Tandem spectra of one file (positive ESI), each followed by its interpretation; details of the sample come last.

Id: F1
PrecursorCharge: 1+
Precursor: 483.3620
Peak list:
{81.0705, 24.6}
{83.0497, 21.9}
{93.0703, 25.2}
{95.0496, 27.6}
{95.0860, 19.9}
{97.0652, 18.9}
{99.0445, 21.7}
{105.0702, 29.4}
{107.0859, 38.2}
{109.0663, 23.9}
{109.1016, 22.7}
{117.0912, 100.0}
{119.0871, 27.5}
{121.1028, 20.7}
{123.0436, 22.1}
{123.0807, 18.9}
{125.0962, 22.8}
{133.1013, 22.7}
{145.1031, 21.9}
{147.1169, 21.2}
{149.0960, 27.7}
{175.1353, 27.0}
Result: Fragments with one fitting formula: 149.0960 C10H13O+, 147.1169 C11H15+, 133.1013 C10H13+, 125.0962 C8H13O+, 117.0912 C6H13O2+, 109.1016 C8H13+, 107.0859 C8H11+, 105.0702 C8H9+, 99.0445 C5H7O2+, 97.0652 C6H9O+, 95.0860 C7H11+, 95.0496 C6H7O+, 93.0703 C7H9+, 83.0497 C5H7O+, 81.0705 C6H9+. Retention time: 3.9 min.

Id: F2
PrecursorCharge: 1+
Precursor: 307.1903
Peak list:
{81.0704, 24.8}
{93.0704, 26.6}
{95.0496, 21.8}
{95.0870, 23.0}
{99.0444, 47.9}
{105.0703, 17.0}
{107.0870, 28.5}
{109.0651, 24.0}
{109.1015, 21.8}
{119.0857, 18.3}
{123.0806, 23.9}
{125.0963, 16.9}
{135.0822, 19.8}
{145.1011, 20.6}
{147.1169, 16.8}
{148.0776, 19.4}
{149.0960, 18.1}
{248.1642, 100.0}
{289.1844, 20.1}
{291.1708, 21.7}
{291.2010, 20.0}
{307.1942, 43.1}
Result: Tentative composition C18H27O4+. Retention time: 3.9 min.
Fragment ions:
- 81.0704 C6H9+
- 93.0704 C7H9+
- 95.0496 C6H7O+
- 99.0444 C5H7O2+
- 105.0703 C8H9+
- 109.0651 C7H9O+
- 109.1015 C8H13+
- 119.0857 C9H11+
- 125.0963 C8H13O+
- 145.1011 C11H13+
- 147.1169 C11H15+
- 149.0960 C10H13O+
- 307.1942 precursor

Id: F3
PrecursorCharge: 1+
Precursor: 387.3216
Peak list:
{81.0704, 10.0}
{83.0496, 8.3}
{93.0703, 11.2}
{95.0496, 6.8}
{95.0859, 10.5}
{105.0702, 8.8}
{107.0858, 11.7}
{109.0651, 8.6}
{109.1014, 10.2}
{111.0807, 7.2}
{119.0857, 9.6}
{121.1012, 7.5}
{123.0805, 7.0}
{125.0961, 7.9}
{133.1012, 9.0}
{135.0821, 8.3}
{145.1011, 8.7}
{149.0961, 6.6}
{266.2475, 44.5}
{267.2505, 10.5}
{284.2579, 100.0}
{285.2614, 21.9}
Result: Likely formula C21H42N2O4 ([M+H]+, ion C21H43N2O4+). Likely class: Carboxylic acids and derivatives. Retention time: 3.9 min.
Fragment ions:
- 81.0704 C6H9+
- 83.0496 C5H7O+
- 93.0703 C7H9+
- 95.0496 C6H7O+
- 95.0859 C7H11+
- 105.0702 C8H9+
- 107.0858 C8H11+
- 109.0651 C7H9O+
- 109.1014 C8H13+
- 111.0807 C7H11O+
- 119.0857 C9H11+
- 121.1012 C9H13+
- 125.0961 C8H13O+
- 133.1012 C10H13+
- 145.1011 C11H13+
- 149.0961 C10H13O+
- 266.2475 C17H32NO+
- 284.2579 C17H34NO2+
Possible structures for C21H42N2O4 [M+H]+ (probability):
- CCCCCCCCCCCC(O)CC(=O)NCCC[N+](C)(C)CC(=O)[O-] (in silico) 7%
- C[N+](C)(CCCNC(=O)CCCCCCCCCCCCCO)CC(=O)[O-] (in silico) 3%
- other 90%

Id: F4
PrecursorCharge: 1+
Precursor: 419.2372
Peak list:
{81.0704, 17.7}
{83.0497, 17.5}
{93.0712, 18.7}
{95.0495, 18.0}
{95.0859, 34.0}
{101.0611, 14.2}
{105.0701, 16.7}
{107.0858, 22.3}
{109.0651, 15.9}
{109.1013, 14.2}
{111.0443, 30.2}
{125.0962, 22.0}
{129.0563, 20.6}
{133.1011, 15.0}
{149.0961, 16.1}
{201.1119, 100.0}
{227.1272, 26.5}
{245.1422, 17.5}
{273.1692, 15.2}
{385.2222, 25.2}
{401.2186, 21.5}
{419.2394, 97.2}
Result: Fragments with one fitting formula: 149.0961 C10H13O+, 133.1011 C10H13+, 125.0962 C8H13O+, 111.0443 C6H7O2+, 109.1013 C8H13+, 109.0651 C7H9O+, 107.0858 C8H11+, 105.0701 C8H9+, 95.0859 C7H11+, 95.0495 C6H7O+, 83.0497 C5H7O+, 81.0704 C6H9+. Retention time: 3.9 min.

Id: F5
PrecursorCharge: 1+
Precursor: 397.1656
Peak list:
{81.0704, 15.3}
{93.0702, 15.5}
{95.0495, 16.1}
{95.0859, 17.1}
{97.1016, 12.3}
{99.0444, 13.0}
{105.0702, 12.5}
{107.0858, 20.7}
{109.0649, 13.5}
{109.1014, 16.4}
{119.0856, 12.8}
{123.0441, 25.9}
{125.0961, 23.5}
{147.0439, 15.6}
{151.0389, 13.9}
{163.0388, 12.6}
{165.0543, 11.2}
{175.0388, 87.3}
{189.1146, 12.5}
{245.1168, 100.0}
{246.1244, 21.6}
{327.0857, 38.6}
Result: Tentative composition C23H25O6+. Retention time: 4.0 min.
Fragment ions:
- 81.0704 C6H9+
- 93.0702 C7H9+
- 95.0495 C6H7O+
- 95.0859 C7H11+
- 97.1016 C7H13+
- 99.0444 C5H7O2+
- 105.0702 C8H9+
- 107.0858 C8H11+
- 109.0649 C7H9O+
- 109.1014 C8H13+
- 119.0856 C9H11+
- 123.0441 C7H7O2+
- 125.0961 C8H13O+
- 147.0439 C9H7O2+
- 151.0389 C8H7O3+
- 163.0388 C9H7O3+
- 165.0543 C9H9O3+
- 175.0388 C10H7O3+
- 245.1168 C15H17O3+
- 246.1244 C15H18O3+•
- 327.0857 C18H15O6+ (loss of C5H10)

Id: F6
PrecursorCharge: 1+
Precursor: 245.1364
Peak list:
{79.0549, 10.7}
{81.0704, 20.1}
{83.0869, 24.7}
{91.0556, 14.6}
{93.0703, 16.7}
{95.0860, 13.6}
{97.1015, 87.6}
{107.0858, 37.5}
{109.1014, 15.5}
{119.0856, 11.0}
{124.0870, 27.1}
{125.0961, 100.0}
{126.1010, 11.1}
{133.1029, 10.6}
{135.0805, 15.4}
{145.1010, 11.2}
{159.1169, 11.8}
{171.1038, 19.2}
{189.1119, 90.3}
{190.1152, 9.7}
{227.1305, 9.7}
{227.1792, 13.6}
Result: Fragments with one fitting formula: 159.1169 C12H15+, 145.1010 C11H13+, 125.0961 C8H13O+, 124.0870 C6H10N3+, 119.0856 C9H11+, 109.1014 C8H13+, 107.0858 C8H11+, 95.0860 C7H11+, 93.0703 C7H9+, 81.0704 C6H9+, 79.0549 C6H7+. Retention time: 4.0 min.

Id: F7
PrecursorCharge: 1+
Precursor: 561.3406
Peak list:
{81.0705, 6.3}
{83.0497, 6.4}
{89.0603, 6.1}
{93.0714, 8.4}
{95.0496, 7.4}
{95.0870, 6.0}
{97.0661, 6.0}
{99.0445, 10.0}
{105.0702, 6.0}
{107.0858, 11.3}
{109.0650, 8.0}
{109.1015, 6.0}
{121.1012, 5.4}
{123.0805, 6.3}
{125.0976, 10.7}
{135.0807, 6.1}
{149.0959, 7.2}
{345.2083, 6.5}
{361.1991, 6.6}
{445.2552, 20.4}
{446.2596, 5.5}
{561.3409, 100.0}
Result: Likely formula C30H50O8 ([M+Na]+, ion C30H50NaO8+). Retention time: 4.0 min.
Fragment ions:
- 81.0705 C6H9+
- 83.0497 C5H7O+
- 95.0496 C6H7O+
- 99.0445 C5H7O2+
- 105.0702 C8H9+
- 107.0858 C8H11+
- 109.0650 C7H9O+
- 109.1015 C8H13+
- 121.1012 C9H13+
- 135.0807 C9H11O+
- 149.0959 C10H13O+
- 361.1991 C19H30NaO5+
- 445.2552 C24H38NaO6+
- 561.3409 precursor

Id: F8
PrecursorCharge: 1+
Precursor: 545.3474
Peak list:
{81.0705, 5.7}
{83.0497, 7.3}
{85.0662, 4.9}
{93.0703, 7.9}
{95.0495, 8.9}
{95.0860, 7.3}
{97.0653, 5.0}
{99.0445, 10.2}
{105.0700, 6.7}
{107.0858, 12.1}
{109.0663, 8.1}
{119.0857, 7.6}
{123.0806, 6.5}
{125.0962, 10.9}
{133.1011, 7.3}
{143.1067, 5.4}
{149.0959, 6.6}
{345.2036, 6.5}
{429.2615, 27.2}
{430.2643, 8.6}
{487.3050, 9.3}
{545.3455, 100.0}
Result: Fragments with one fitting formula: 149.0959 C10H13O+, 143.1067 C8H15O2+, 133.1011 C10H13+, 125.0962 C8H13O+, 119.0857 C9H11+, 107.0858 C8H11+, 105.0700 C8H9+, 99.0445 C5H7O2+, 97.0653 C6H9O+, 95.0860 C7H11+, 95.0495 C6H7O+, 93.0703 C7H9+, 83.0497 C5H7O+, 81.0705 C6H9+. Retention time: 4.0 min.

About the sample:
Listed for the study as a whole: Homo sapiens, environmental samples
MS platform: Orbitrap (Q-Exactive)
Study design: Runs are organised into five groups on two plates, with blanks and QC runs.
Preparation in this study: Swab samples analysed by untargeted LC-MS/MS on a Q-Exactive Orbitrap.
Material: swab
